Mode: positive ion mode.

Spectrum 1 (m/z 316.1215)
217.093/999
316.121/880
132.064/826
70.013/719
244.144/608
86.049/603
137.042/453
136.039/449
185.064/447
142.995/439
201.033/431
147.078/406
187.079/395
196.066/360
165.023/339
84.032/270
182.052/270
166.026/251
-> Neutral losses: C5H7NO3 to 187.079. Fragments with one fitting formula: 132.064 C5H10NO3+. Formula: undetermined. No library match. tR 0.3 min.

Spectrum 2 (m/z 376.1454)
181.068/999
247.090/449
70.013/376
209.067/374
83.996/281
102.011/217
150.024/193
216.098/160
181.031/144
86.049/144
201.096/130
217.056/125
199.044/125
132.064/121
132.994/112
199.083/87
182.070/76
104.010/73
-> Formula: undetermined. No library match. tR 0.7 min.

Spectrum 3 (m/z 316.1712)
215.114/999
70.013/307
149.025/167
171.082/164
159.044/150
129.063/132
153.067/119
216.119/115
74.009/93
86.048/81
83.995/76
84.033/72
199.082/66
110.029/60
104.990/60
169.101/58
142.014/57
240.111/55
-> Fragments with one fitting formula: 169.101 C13H13+. Formula: undetermined. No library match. tR 1.1 min.

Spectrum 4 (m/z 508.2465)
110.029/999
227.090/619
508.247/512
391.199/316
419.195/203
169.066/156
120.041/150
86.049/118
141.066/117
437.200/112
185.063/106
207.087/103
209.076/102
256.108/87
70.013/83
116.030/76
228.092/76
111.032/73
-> Tentative formulas, best first: C26H33F3N3O4+, score 0.10. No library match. tR 2.4 min.

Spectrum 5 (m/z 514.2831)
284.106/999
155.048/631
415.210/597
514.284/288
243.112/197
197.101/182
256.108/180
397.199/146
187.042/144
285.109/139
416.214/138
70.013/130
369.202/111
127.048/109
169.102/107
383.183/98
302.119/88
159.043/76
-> Fragments with one fitting formula: 169.102 C13H13+. Formula: undetermined. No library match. tR 2.6 min.

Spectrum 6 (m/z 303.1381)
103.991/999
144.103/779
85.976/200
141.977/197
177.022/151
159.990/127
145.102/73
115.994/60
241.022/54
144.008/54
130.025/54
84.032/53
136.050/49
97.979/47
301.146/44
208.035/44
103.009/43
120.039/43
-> Fragments with one fitting formula: 145.102 C11H13+, 144.103 C7H14NO2+. Formula: undetermined. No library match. tR 3.2 min.

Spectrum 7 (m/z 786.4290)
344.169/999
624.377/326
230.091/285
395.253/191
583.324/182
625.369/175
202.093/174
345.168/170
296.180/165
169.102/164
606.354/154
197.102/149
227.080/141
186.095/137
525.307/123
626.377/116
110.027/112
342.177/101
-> Neutral losses: C6H10O5 to 624.377. Fragments with one fitting formula: 169.102 C13H13+. Formula: undetermined. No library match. tR 3.6 min.

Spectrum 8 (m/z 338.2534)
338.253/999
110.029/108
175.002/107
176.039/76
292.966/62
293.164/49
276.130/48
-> Ion formula probably C20H36NOS+. tR 4.5 min.

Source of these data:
Species: Pseudomonas fluorescens
Mass spectrometer: impact HD
Study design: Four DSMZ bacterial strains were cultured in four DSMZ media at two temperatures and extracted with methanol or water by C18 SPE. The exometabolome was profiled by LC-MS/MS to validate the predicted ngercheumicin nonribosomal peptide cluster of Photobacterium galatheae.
Run details: strain: DSM 106121; extract: water; medium: DSMZ medium 535; setting: growth temperature 30 C
Data set: Untargeted LC-MS/MS bacterial exometabolome
Tags: Natural products
Repository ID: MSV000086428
